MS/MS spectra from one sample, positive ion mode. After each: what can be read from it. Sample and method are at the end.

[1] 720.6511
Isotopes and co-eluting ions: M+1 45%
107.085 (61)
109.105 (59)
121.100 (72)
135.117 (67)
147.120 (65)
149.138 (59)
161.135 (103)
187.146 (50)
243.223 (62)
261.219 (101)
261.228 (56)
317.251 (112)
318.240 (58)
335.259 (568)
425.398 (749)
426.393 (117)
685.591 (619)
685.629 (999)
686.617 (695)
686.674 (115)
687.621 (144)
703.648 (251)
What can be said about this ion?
The ion is C45H86NO5+. It comes off at 7.1 min. Energy setting: 20.
Peak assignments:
- 426.393 C26H52NO3+
- 425.398 C27H53O3+
- 335.259 C21H35O3+
- 135.117 C10H15+
- 121.100 C9H13+
- 107.085 C8H11+

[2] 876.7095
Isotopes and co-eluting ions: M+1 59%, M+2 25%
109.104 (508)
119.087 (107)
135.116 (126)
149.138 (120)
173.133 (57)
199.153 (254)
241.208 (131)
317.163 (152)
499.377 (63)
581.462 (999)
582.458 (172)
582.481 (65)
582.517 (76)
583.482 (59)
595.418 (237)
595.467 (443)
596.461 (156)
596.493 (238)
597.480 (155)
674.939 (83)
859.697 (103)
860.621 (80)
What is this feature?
Best ion formula, uncertain: C56H94NO6+. It comes off at 7.2 min. Energy setting: 20.
Peak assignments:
- 596.493 C35H66NO6+
- 595.467 C39H63O4+
- 582.458 C37H60NO4+
- 581.462 C38H61O4+
- 499.377 C32H51O4+
- 173.133 C13H17+
- 135.116 C10H15+
- 119.087 C9H11+

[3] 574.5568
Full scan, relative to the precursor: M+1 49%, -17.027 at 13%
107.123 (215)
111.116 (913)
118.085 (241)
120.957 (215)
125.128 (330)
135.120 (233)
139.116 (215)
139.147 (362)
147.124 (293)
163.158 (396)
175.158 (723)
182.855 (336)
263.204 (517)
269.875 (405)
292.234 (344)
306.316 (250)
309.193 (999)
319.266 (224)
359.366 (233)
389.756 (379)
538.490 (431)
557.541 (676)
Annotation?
Low-mass fragments fit 147.124 C5H15N4O+, 139.147 C10H19+, 118.085 C5H12NO2+, 111.116 C8H15+. It comes off at 7.1 min. Energy setting: 20.

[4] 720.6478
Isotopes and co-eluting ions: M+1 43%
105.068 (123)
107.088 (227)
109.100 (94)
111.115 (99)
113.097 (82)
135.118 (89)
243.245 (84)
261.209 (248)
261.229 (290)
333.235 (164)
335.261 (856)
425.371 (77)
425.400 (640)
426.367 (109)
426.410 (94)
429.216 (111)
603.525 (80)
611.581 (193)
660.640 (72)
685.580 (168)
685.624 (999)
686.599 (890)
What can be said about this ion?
Best ion formula, uncertain: C45H86NO5+. Some main peaks are unassigned, so the spectrum may be mixed. It comes off at 7.1 min. Energy setting: 20.

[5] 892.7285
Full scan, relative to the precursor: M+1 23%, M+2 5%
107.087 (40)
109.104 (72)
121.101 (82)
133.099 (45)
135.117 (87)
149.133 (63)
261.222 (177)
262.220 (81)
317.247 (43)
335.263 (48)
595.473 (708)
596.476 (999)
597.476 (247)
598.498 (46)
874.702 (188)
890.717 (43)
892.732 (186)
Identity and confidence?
The ion is C57H98NO6+. This scan alone may not settle the call. It comes off at 7.5 min. Energy setting: 20.
Peak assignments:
- 892.732 precursor
- 595.473 C39H63O4+
- 317.247 C21H33O2+
- 261.222 C18H29O+
- 149.133 C11H17+
- 135.117 C10H15+
- 121.101 C9H13+
- 107.087 C8H11+

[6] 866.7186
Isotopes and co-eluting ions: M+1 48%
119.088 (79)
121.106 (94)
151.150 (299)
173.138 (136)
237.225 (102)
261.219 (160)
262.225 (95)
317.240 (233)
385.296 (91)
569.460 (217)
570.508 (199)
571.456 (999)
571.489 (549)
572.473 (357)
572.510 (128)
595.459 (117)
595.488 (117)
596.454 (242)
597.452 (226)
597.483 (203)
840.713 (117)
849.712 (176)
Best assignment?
Best ion formula, uncertain: C55H96NO6+. It comes off at 7.5 min. Energy setting: 20.
Peak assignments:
- 840.713 C53H94NO6+ loss of C2H2
- 597.483 C39H65O4+
- 597.452 C38H61O5+
- 595.488 C36H67O6+
- 572.510 C37H66NO3+
- 572.473 C36H62NO4+
- 571.489 C34H67O6+
- 570.508 C34H68NO5+
- 569.460 C37H61O4+
- 385.296 C22H41O5+
- 151.150 C11H19+

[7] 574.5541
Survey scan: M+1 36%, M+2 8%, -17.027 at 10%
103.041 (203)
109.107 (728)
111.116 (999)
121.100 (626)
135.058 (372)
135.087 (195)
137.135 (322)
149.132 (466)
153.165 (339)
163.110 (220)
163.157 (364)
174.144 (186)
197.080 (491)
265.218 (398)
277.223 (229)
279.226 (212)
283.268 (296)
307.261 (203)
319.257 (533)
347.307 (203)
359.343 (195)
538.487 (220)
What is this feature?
Low-mass fragments fit 163.157 C6H19N4O+, 111.116 C8H15+. It comes off at 7.1 min. Energy setting: 20.

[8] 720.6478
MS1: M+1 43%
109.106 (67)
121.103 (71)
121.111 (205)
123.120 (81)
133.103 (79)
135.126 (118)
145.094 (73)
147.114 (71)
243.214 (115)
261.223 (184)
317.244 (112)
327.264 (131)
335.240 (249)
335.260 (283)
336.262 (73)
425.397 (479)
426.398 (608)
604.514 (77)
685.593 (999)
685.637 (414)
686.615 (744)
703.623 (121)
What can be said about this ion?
Best ion formula, uncertain: C45H86NO5+. It comes off at 7.1 min. Energy setting: 20.
Peak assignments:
- 703.623 C45H83O5+ loss of NH3
- 686.615 C44H80NO4+ loss of CH6O
- 426.398 C26H52NO3+
- 425.397 C27H53O3+
- 335.260 C21H35O3+
- 335.240 C24H31O+
- 261.223 C18H29O+
- 121.103 C9H13+

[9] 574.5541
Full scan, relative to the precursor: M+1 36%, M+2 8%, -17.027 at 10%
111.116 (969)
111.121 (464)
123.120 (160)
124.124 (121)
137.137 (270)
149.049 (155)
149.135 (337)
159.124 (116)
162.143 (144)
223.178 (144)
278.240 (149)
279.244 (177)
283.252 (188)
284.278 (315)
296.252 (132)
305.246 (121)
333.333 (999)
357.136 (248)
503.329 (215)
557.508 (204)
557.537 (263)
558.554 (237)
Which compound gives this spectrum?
Low-mass fragments fit 111.116 C8H15+. It comes off at 7.1 min. Energy setting: 20.

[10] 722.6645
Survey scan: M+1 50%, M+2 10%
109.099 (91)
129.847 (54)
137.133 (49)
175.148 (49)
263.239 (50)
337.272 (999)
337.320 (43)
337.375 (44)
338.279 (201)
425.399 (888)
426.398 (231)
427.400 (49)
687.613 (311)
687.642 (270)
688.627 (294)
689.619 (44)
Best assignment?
The ion is C45H88NO5+. This scan alone may not settle the call. It comes off at 7.3 min. Energy setting: 20.
Peak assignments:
- 688.627 C44H82NO4+ loss of CH6O
- 426.398 C26H52NO3+
- 425.399 C27H53O3+
- 337.272 C21H37O3+
- 263.239 C18H31O+
- 175.148 C13H19+
- 137.133 C10H17+

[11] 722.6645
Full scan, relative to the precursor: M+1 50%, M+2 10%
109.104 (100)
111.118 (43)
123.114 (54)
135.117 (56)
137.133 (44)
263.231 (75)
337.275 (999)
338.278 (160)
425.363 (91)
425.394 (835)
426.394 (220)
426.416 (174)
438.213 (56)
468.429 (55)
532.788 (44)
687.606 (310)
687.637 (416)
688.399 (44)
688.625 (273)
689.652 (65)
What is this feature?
The ion is C45H88NO5+. This scan alone may not settle the call. It comes off at 7.3 min. Energy setting: 20.

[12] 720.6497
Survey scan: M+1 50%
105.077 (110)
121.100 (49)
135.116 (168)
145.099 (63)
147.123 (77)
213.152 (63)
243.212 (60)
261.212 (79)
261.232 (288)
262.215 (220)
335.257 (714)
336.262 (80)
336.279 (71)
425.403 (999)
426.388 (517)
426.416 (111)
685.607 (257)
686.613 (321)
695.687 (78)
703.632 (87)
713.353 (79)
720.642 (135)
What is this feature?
Best ion formula, uncertain: C45H86NO5+. It comes off at 6.9 min. Energy setting: 20.
Peak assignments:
- 720.642 precursor
- 686.613 C44H80NO4+ loss of CH6O
- 685.607 C45H81O4+ loss of H2O + NH3
- 425.403 C27H53O3+
- 335.257 C21H35O3+
- 262.215 C17H28NO+
- 243.212 C18H27+
- 135.116 C10H15+
- 121.100 C9H13+

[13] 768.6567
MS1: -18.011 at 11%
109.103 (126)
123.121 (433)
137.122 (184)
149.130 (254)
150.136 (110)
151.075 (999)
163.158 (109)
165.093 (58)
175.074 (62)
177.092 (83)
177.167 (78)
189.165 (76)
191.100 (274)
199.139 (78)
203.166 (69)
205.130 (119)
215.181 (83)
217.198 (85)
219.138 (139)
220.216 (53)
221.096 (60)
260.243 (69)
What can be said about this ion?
Best ion formula, uncertain: C53H86NO2+. This scan alone may not settle the call. Some main peaks are unassigned, so the spectrum may be mixed. It comes off at 7.4 min. Energy setting: 20.

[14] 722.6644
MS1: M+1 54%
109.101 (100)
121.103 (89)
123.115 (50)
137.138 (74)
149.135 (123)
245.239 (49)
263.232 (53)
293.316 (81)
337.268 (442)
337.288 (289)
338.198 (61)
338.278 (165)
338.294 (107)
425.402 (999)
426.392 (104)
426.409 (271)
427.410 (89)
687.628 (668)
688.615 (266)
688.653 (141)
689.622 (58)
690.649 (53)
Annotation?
C45H88NO5+; most likely C45H84O5 as [M+NH4]+. No structure assigned. Class: Glycerolipids. It comes off at 7.3 min. Energy setting: 20.
Peak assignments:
- 687.628 C45H83O4+ loss of H2O + NH3
- 426.392 C26H52NO3+
- 425.402 C27H53O3+
- 337.288 C25H37+
- 109.101 C8H13+

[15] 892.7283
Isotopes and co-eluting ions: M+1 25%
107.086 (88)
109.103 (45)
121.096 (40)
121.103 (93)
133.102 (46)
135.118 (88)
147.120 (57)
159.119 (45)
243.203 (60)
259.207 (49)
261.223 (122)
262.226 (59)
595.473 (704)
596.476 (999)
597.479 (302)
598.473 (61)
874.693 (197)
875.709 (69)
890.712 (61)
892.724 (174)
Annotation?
C57H98NO6+; most likely C57H94O6 as [M+NH4]+. No structure assigned. Class: Glycerolipids. This scan alone may not settle the call. It comes off at 7.4 min. Energy setting: 20.
Peak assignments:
- 875.709 C57H95O6+ loss of NH3
- 595.473 C39H63O4+
- 261.223 C18H29O+
- 259.207 C18H27O+
- 135.118 C10H15+
- 133.102 C10H13+
- 121.103 C9H13+
- 109.103 C8H13+
- 107.086 C8H11+

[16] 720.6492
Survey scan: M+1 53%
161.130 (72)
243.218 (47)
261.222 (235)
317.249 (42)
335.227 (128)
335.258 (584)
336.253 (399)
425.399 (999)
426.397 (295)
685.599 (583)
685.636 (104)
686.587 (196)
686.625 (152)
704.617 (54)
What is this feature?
Best ion formula, uncertain: C45H86NO5+. It comes off at 7.0 min. Energy setting: 20.
Peak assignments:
- 704.617 C44H82NO5+ loss of CH4
- 426.397 C26H52NO3+
- 425.399 C27H53O3+
- 336.253 C20H34NO3+
- 335.258 C21H35O3+
- 317.249 C21H33O2+
- 261.222 C18H29O+

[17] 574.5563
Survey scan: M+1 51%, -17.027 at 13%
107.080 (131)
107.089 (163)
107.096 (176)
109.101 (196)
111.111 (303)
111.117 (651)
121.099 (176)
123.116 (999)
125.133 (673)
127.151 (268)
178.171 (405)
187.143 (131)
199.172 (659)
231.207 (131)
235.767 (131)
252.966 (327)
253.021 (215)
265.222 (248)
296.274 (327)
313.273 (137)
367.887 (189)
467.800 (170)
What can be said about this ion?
Low-mass fragments fit 125.133 C9H17+, 111.117 C8H15+, 107.080 C3H11N2O2+. It comes off at 7.1 min. Energy setting: 20.

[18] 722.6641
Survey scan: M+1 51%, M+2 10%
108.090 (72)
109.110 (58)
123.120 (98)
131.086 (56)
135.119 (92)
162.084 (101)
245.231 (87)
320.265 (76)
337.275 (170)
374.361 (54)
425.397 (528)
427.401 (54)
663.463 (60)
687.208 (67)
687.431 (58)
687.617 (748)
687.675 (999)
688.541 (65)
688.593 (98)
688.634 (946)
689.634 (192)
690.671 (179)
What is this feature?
Best ion formula, uncertain: C45H88NO5+. It comes off at 7.4 min. Energy setting: 20.

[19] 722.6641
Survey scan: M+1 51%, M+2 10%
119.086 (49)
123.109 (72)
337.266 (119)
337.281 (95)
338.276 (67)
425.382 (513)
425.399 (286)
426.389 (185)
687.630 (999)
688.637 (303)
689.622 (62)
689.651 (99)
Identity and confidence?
C45H88NO5+; most likely C45H84O5 as [M+NH4]+. No structure assigned. It comes off at 7.4 min. Energy setting: 20.
Peak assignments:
- 687.630 C45H83O4+ loss of H2O + NH3
- 425.399 C27H53O3+
- 119.086 C9H11+

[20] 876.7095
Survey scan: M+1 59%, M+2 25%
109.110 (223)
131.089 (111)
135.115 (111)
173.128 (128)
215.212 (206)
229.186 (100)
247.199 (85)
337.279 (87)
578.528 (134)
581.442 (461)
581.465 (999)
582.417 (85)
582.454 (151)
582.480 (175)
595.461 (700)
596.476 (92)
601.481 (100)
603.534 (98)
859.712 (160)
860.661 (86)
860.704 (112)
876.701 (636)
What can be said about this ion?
Best ion formula, uncertain: C56H94NO6+. It comes off at 7.2 min. Energy setting: 20.
Peak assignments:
- 876.701 precursor
- 603.534 C39H71O4+
- 601.481 C38H65O5+
- 582.454 C37H60NO4+
- 582.417 C36H56NO5+
- 578.528 C40H68NO+
- 135.115 C10H15+

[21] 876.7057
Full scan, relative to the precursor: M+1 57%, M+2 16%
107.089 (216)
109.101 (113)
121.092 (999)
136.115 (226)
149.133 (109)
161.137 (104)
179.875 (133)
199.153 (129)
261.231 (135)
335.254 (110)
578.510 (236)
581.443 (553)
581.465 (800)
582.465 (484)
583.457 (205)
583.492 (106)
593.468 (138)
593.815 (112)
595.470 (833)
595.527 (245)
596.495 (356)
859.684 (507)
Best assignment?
Best ion formula, uncertain: C56H94NO6+. Class: Glycerolipids. It comes off at 7.2 min. Energy setting: 20.
Peak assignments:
- 859.684 C56H91O6+ loss of NH3
- 595.470 C39H63O4+
- 578.510 C36H68NO4+
- 149.133 C11H17+
- 109.101 C8H13+

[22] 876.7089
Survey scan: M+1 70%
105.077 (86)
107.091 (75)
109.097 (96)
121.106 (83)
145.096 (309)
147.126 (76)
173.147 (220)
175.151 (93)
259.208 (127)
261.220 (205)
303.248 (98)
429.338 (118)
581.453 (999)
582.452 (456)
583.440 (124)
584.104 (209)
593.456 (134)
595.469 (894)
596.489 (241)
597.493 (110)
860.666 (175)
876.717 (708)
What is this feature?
Best ion formula, uncertain: C56H94NO6+. It comes off at 7.2 min. Energy setting: 20.
Peak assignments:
- 876.717 precursor
- 596.489 C35H66NO6+
- 595.469 C39H63O4+
- 593.456 C39H61O4+
- 583.440 C37H59O5+
- 582.452 C37H60NO4+
- 581.453 C38H61O4+
- 429.338 C28H45O3+
- 261.220 C18H29O+
- 259.208 C18H27O+

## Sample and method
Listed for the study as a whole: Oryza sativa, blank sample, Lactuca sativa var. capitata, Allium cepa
Instrument: Waters Xevo G2 Q-Tof
Run details: organism: Cucurbita pepo var. melopepo; tissue: fruit storage parenchyma(fruit flesh)
Title: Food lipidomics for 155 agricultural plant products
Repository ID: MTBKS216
